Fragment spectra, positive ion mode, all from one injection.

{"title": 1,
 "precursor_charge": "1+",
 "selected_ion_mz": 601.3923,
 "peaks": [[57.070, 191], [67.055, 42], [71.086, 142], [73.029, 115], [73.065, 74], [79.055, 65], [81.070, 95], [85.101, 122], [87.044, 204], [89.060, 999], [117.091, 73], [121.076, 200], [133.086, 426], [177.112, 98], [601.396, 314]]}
Low-mass fragments fit 117.091 C6H13O2+, 89.060 C4H9O2+, 87.044 C4H7O2+, 85.101 C6H13+, 81.070 C6H9+, 79.055 C6H7+, 73.065 C4H9O+, 73.029 C3H5O2+, 71.086 C5H11+, 57.070 C4H9+. Often a marker: 89.060 (polyethylene glycol unit); isomers are possible. Tentative formulas, best first: C32H57O10+ (91% of fragment height). It comes off at 428 s.

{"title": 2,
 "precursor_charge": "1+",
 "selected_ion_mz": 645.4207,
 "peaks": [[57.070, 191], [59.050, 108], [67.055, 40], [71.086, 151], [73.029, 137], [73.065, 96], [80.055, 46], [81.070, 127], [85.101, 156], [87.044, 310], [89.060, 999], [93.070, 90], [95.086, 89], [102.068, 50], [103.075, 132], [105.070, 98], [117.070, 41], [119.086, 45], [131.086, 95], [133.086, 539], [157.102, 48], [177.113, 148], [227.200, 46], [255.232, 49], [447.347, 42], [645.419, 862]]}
Tentative formulas, best first: C34H61O11+ (100% of fragment height). Top candidate: [M+H]+ of C34H60O11. Under C34H61O11+: fragment formulas: 447.347 C28H47O4+, 255.232 C16H31O2+, 227.200 C14H27O2+, 157.102 C12H13+, 131.086 C10H11+, 119.086 C9H11+, 117.070 C9H9+, 105.070 C8H9+, 103.075 C5H11O2+, 95.086 C7H11+, 93.070 C7H9+, 89.060 C4H9O2+, 87.044 C4H7O2+, 85.101 C6H13+, 81.070 C6H9+, 73.065 C4H9O+, 73.029 C3H5O2+, 71.086 C5H11+, 67.055 C5H7+, 59.050 C3H7O+, 57.070 C4H9+. It comes off at 429 s.

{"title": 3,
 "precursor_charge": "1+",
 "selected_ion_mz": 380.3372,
 "peaks": [[57.070, 281, "C4H9+"], [71.086, 256, "C5H11+"], [85.101, 181, "C6H13+"], [89.060, 999], [107.070, 67, "C4H11O3+"], [133.086, 375], [151.097, 57, "C6H15O4+"], [177.113, 82], [195.123, 234, "C8H19O5+"], [363.311, 187, "C20H43O5+ loss of NH3"]]}
[M+NH4]+ of C20H42O5; probably 3,6,9,12-Tetraoxatetracosan-1-ol, CCCCCCCCCCCCOCCOCCOCCOCCO or a near isomer. Likely class: Organooxygen compounds. Estimated probability 0.81. It comes off at 429 s.
Chance of each structure for C20H42O5 [M+NH4]+: 3,6,9,12-Tetraoxatetracosan-1-ol, CCCCCCCCCCCCOCCOCCOCCOCCO: 0.81; 2-[2-[2-[2-(5-methylundecoxy)ethoxy]ethoxy]ethoxy]ethanol, CCCCCCC(C)CCCCOCCOCCOCCOCCO: 0.05; none of these: 0.14

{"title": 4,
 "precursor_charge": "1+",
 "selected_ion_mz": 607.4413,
 "peaks": [[57.070, 66, "C4H9+"], [71.086, 75, "C5H11+"], [81.070, 72, "C6H9+"], [87.044, 56, "C4H7O2+"], [89.060, 284, "C4H9O2+"], [95.086, 45, "C7H11+"], [133.086, 146], [141.127, 45, "C9H17O+"], [255.232, 70, "C16H31O2+"], [325.274, 999, "C20H37O3+"], [326.277, 108]]}
Ion formula probably C32H63O10+. This ion alone may not settle the call. Estimated probability 0.65. It comes off at 429 s.

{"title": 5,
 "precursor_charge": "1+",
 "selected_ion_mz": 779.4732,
 "peaks": [[57.070, 59, "C4H9+"], [67.055, 155, "C5H7+"], [71.050, 64, "C4H7O+"], [71.086, 67, "C5H11+"], [73.029, 162, "C3H5O2+"], [79.055, 199, "C6H7+"], [81.070, 133, "C6H9+"], [85.101, 64, "C6H13+"], [87.044, 375, "C4H7O2+"], [89.060, 999, "C4H9O2+"], [91.054, 117, "C7H7+"], [93.070, 137, "C7H9+"], [95.086, 120, "C7H11+"], [105.070, 182, "C8H9+"], [107.086, 63, "C8H11+"], [115.076, 182, "C6H11O2+"], [117.070, 68, "C9H9+"], [117.091, 56, "C6H13O2+"], [119.086, 136, "C9H11+"], [121.101, 128, "C9H13+"], [131.086, 130, "C10H11+"], [133.086, 529], [133.102, 106], [145.102, 120, "C11H13+"], [159.117, 108, "C12H15+"], [177.113, 222], [227.201, 193, "C14H27O2+"], [447.348, 63]]}
Ion C37H72NaO15+, likely [M+Na]+ of C37H72O15; structure open. Likely class: Carboxylic acids and derivatives. This ion alone may not settle the call. Estimated probability 0.89. It comes off at 429 s.

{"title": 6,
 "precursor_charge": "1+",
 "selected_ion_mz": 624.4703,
 "peaks": [[57.070, 71, "C4H9+"], [67.055, 41, "C5H7+"], [71.086, 61, "C5H11+"], [73.029, 45, "C3H5O2+"], [81.070, 56, "C6H9+"], [87.044, 71, "C4H7O2+"], [89.060, 279, "C4H9O2+"], [95.086, 44, "C7H11+"], [133.086, 156], [177.112, 47], [253.217, 46, "C16H29O2+"], [325.274, 999, "C20H37O3+"], [326.277, 88]]}
Ion formula probably C32H66NO10+. Estimated probability 0.59. It comes off at 430 s.

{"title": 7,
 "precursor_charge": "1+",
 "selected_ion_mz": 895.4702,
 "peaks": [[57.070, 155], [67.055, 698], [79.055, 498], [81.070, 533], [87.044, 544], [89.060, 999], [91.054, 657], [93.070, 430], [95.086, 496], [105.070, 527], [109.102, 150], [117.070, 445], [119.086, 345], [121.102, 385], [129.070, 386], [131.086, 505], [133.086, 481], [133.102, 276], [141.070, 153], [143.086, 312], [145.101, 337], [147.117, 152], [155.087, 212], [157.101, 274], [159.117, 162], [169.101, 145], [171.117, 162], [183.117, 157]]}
Low-mass fragments fit 171.117 C13H15+, 169.101 C13H13+, 159.117 C12H15+, 157.101 C12H13+, 147.117 C11H15+, 145.101 C11H13+, 143.086 C11H11+, 141.070 C11H9+, 131.086 C10H11+, 129.070 C10H9+, 121.102 C9H13+, 119.086 C9H11+, 117.070 C9H9+, 109.102 C8H13+, 105.070 C8H9+, 95.086 C7H11+, 93.070 C7H9+, 91.054 C7H7+, 89.060 C4H9O2+, 87.044 C4H7O2+, 81.070 C6H9+, 79.055 C6H7+, 67.055 C5H7+, 57.070 C4H9+. Often a marker: 91.054 (benzyl or tropylium), 89.060 (polyethylene glycol unit); isomers are possible. It comes off at 430 s.

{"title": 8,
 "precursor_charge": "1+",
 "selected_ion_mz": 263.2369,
 "peaks": [[57.070, 272, "C4H9+"], [67.055, 402, "C5H7+"], [69.070, 142, "C5H9+"], [71.086, 220, "C5H11+"], [79.054, 144, "C6H7+"], [81.070, 706, "C6H9+"], [83.086, 136, "C6H11+"], [91.054, 152, "C7H7+"], [93.070, 219, "C7H9+"], [95.086, 637, "C7H11+"], [105.070, 168, "C8H9+"], [107.086, 250, "C8H11+"], [109.101, 459, "C8H13+"], [119.086, 214, "C9H11+"], [121.101, 266, "C9H13+"], [123.117, 258, "C9H15+"], [133.101, 292], [135.117, 177, "C10H15+"], [137.133, 104, "C10H17+"], [141.128, 147, "C9H17O+"], [147.117, 223, "C11H15+"], [149.133, 134, "C11H17+"], [161.133, 209, "C12H17+"], [163.148, 126, "C12H19+"], [175.148, 125, "C13H19+ loss of C5H12O"], [189.164, 87, "C14H21+ loss of C4H10O"], [245.227, 624, "C18H29+ loss of H2O"], [263.237, 999, "C18H31O+ precursor"]]}
Ion formula C18H31O+; adduct and structure open. Likely class: Fatty Acyls. Estimated probability 1.00. It comes off at 431 s.

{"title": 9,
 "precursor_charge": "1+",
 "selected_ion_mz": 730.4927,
 "peaks": [[57.070, 103, "C4H9+"], [59.050, 70, "C3H7O+"], [67.055, 54, "C5H7+"], [71.049, 50, "C4H7O+"], [71.086, 88, "C5H11+"], [73.029, 131, "C3H5O2+"], [73.065, 60, "C4H9O+"], [79.055, 86, "C6H7+"], [81.070, 124, "C6H9+"], [83.086, 51, "C6H11+"], [85.101, 86, "C6H13+"], [87.044, 245, "C4H7O2+"], [89.060, 652, "C4H9O2+"], [91.054, 56, "C7H7+"], [95.086, 98, "C7H11+"], [105.070, 44, "C8H9+"], [107.085, 52, "C8H11+"], [117.055, 265, "C5H9O3+"], [119.086, 50, "C9H11+"], [121.076, 55], [131.086, 71, "C10H11+"], [133.086, 318], [133.102, 52], [177.113, 90], [227.201, 999, "C14H27O2+"], [228.205, 59], [255.231, 62]]}
[M+NH4]+ of C35H68O14; a weak lead is CCCCCCCCCCCC(=O)OCCOCCOCCOCCOCCOCCOCCOCCOCCOCCOCCC(=O)O or something close to it. Estimated probability 0.51. It comes off at 431 s.
Chance of each structure for C35H68O14 [M+NH4]+: CCCCCCCCCCCC(=O)OCCOCCOCCOCCOCCOCCOCCOCCOCCOCCOCCC(=O)O: 0.35; CCCCCCCCCCCC(=O)OCCOCCOCCOCCOCCOCCOCCOCCOCCOCCOCC(=O)OC: 0.18; none of these: 0.47

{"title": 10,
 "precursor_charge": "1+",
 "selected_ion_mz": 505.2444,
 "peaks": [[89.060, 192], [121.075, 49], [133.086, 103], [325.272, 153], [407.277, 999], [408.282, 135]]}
Low-mass fragments fit 89.060 C4H9O2+. Often a marker: 89.060 (polyethylene glycol unit); isomers are possible. Tentative formulas, best first: C22H42NaO9S+ (87% of fragment height). It comes off at 432 s.

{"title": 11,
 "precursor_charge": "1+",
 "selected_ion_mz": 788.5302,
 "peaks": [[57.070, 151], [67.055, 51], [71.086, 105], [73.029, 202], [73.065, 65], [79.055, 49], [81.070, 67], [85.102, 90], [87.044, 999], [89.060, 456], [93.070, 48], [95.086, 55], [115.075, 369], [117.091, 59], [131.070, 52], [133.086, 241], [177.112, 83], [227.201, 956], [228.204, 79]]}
Low-mass fragments fit 131.070 C6H11O3+, 117.091 C6H13O2+, 115.075 C6H11O2+, 95.086 C7H11+, 89.060 C4H9O2+, 87.044 C4H7O2+, 85.102 C6H13+, 81.070 C6H9+, 73.065 C4H9O+, 73.029 C3H5O2+, 71.086 C5H11+, 67.055 C5H7+, 57.070 C4H9+. Often a marker: 89.060 (polyethylene glycol unit); isomers are possible. It comes off at 433 s.

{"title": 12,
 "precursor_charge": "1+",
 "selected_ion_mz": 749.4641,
 "peaks": [[57.070, 120, "C4H9+"], [67.055, 114, "C5H7+"], [71.050, 42, "C4H7O+"], [71.086, 123, "C5H11+"], [73.029, 176, "C3H5O2+"], [73.065, 122, "C4H9O+"], [79.055, 128, "C6H7+"], [81.070, 188, "C6H9+"], [85.101, 51, "C6H13+"], [87.044, 310, "C4H7O2+"], [89.060, 999, "C4H9O2+"], [91.054, 169, "C7H7+"], [93.070, 134, "C7H9+"], [95.086, 111, "C7H11+"], [97.102, 42, "C7H13+"], [105.070, 40, "C8H9+"], [107.086, 113, "C8H11+"], [109.102, 43, "C8H13+"], [119.085, 76, "C9H11+"], [121.101, 83, "C9H13+"], [131.086, 52, "C10H11+"], [133.086, 447], [145.102, 96, "C11H13+"], [147.117, 41, "C11H15+"], [177.113, 106], [227.201, 141, "C14H27O2+"], [447.346, 53, "C26H48NaO4+"], [749.470, 969, "C36H70NaO14+ precursor"]]}
Ion C36H70NaO14+, likely [M+Na]+ of C36H70O14; structure open. This ion alone may not settle the call. Estimated probability 0.80. It comes off at 433 s.

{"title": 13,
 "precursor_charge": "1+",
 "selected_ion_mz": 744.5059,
 "peaks": [[57.070, 60, "C4H9+"], [71.086, 47, "C5H11+"], [73.029, 90, "C3H5O2+"], [85.101, 47, "C6H13+"], [87.044, 748, "C4H7O2+"], [89.060, 213, "C4H9O2+"], [115.076, 183, "C6H11O2+"], [133.086, 84], [227.201, 999, "C14H27O2+"], [228.204, 66]]}
[M+NH4]+ of C36H70O14; a weak lead is CCCCCCCCCCCC(=O)OCCOCCOCCOCCOCCOCCOCCOCCOCCOCCOCCOC(C)=O or something close to it. Likely class: Fatty Acyls. Estimated probability 0.59. It comes off at 434 s.
Chance of each structure for C36H70O14 [M+NH4]+: CCCCCCCCCCCC(=O)OCCOCCOCCOCCOCCOCCOCCOCCOCCOCCOCCOC(C)=O: 0.59; CCCCCCCCCCCC(=O)OCCOCCOCCOCCOCCOCCOCCOCCOCCOCCOCCC(=O)OC: 0.04; none of these: 0.37

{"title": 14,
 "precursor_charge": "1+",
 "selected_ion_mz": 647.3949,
 "peaks": [[57.070, 128, "C4H9+"], [59.049, 33, "C3H7O+"], [67.054, 40, "C5H7+"], [69.070, 42, "C5H9+"], [71.086, 114, "C5H11+"], [73.029, 145, "C3H5O2+"], [73.065, 87, "C4H9O+"], [79.054, 108, "C6H7+"], [80.054, 44], [81.070, 116, "C6H9+"], [85.101, 78, "C6H13+"], [87.044, 288, "C4H7O2+"], [89.060, 785, "C4H9O2+"], [91.054, 40, "C7H7+"], [93.070, 44, "C7H9+"], [95.085, 106, "C7H11+"], [102.067, 77], [103.039, 46, "C4H7O3+"], [105.069, 39, "C8H9+"], [107.085, 67, "C8H11+"], [117.091, 36, "C6H13O2+"], [119.086, 40, "C9H11+"], [133.086, 409], [171.138, 95, "C10H19O2+"], [177.112, 85], [447.346, 32], [587.409, 37], [647.398, 999, "C31H60NaO12+ precursor"]]}
Ion C31H60NaO12+, likely [M+Na]+ of C31H60O12; structure open. This ion alone may not settle the call. Estimated probability 0.86. It comes off at 435 s.

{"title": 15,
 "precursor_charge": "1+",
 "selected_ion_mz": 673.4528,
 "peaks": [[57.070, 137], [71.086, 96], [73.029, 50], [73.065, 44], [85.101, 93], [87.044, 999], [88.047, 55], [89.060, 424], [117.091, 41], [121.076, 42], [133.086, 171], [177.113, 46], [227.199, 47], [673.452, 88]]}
Tentative formulas, best first: C36H65O11+ (89% of fragment height). Top candidate: [M+H]+ of C36H64O11. Under C36H65O11+: fragments: 117.091 C6H13O2+, 89.060 C4H9O2+, 87.044 C4H7O2+, 85.101 C6H13+, 73.065 C4H9O+, 73.029 C3H5O2+, 71.086 C5H11+, 57.070 C4H9+. It comes off at 435 s.

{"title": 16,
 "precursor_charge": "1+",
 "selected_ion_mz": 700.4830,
 "peaks": [[57.070, 42, "C4H9+"], [87.044, 755, "C4H7O2+"], [89.060, 109, "C4H9O2+"], [115.075, 63, "C6H11O2+"], [133.086, 46], [215.128, 44, "C11H19O4+"], [227.201, 999, "C14H27O2+"], [228.204, 67]]}
[M+NH4]+ of C34H66O13; probably CCCCCCCCCCCC(=O)OCCOCCOCCOCCOCCOCCOCCOCCOCCOCCOC(C)=O or a near isomer. Likely class: Fatty Acyls. Estimated probability 0.73. It comes off at 435 s.
Chance of each structure for C34H66O13 [M+NH4]+: CCCCCCCCCCCC(=O)OCCOCCOCCOCCOCCOCCOCCOCCOCCOCCOC(C)=O: 0.73; CCCCCCCCCCCC(=O)OCCOCCOCCOCCOCCOCCOCCOCCOCCOCCC(=O)OC: 0.03; none of these: 0.24

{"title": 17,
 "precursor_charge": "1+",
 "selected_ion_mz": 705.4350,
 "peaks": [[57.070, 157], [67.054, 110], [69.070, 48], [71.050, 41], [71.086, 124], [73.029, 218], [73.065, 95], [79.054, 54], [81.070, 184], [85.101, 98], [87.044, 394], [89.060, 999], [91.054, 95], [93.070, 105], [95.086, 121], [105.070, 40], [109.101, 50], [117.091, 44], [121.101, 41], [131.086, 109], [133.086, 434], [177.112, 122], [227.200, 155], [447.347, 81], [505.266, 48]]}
Low-mass fragments fit 131.086 C10H11+, 109.101 C8H13+, 95.086 C7H11+, 93.070 C7H9+, 91.054 C7H7+, 89.060 C4H9O2+, 87.044 C4H7O2+, 85.101 C6H13+, 81.070 C6H9+, 79.054 C6H7+, 73.065 C4H9O+, 73.029 C3H5O2+, 71.086 C5H11+, 67.054 C5H7+, 57.070 C4H9+. Often a marker: 89.060 (polyethylene glycol unit); isomers are possible. Tentative formulas, best first: C36H66O11P+ (100% of fragment height). It comes off at 436 s.

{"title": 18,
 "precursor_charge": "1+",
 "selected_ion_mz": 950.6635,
 "peaks": [[67.055, 56, "C5H7+"], [79.055, 44, "C6H7+"], [81.070, 43, "C6H9+"], [87.044, 124, "C4H7O2+"], [89.060, 392, "C4H9O2+"], [91.054, 53, "C7H7+"], [93.070, 41, "C7H9+"], [95.086, 64, "C7H11+"], [105.070, 43, "C8H9+"], [133.086, 212], [177.113, 52], [255.232, 999, "C16H31O2+"], [256.236, 67]]}
[M+NH4]+ of C46H92O18; probably CCCCCCCCCCCCCC(=O)OCCOCCOCCOCCOCCOCCOCCOCCOCCOCCOCCOCCOCCOCCOCCOCCO or a near isomer. Likely class: Fatty Acyls. Estimated probability 0.73. It comes off at 438 s.
Chance of each structure for C46H92O18 [M+NH4]+: CCCCCCCCCCCCCC(=O)OCCOCCOCCOCCOCCOCCOCCOCCOCCOCCOCCOCCOCCOCCOCCOCCO: 0.73; none of these: 0.27

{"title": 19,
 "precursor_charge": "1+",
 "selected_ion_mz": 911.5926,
 "peaks": [[57.070, 90, "C4H9+"], [67.055, 220, "C5H7+"], [69.070, 114, "C5H9+"], [73.029, 106, "C3H5O2+"], [73.065, 77, "C4H9O+"], [79.055, 323, "C6H7+"], [81.034, 126, "C5H5O+"], [81.070, 274, "C6H9+"], [87.044, 535, "C4H7O2+"], [89.060, 999, "C4H9O2+"], [91.054, 300, "C7H7+"], [93.070, 111, "C7H9+"], [95.086, 120, "C7H11+"], [105.070, 280, "C8H9+"], [107.086, 110, "C8H11+"], [117.070, 104, "C9H9+"], [119.085, 109, "C9H11+"], [129.069, 82, "C10H9+"], [131.086, 99, "C10H11+"], [133.086, 412], [133.101, 128], [145.102, 87, "C11H13+"], [157.102, 83, "C12H13+"], [177.113, 217], [183.116, 77, "C14H15+"], [256.235, 97], [447.345, 94], [911.597, 600, "C44H88NaO17+ precursor"]]}
[M+Na]+ of C44H88O17; probably CCCCCCCCCCCCCC(=O)OCCOCCOCCOCCOCCOCCOCCOCCOCCOCCOCCOCCOCCOCCOCCO or a near isomer. Likely class: Fatty Acyls. This ion alone may not settle the call. Estimated probability 0.73. It comes off at 438 s.

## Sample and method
Sample origin: Homo sapiens
Mass spectrometer: Q Exactive
Method: C18 RP-UHPLC Q Exactive positive
Material: feces
Swab type: S1
Extract: 50% methanol
Title: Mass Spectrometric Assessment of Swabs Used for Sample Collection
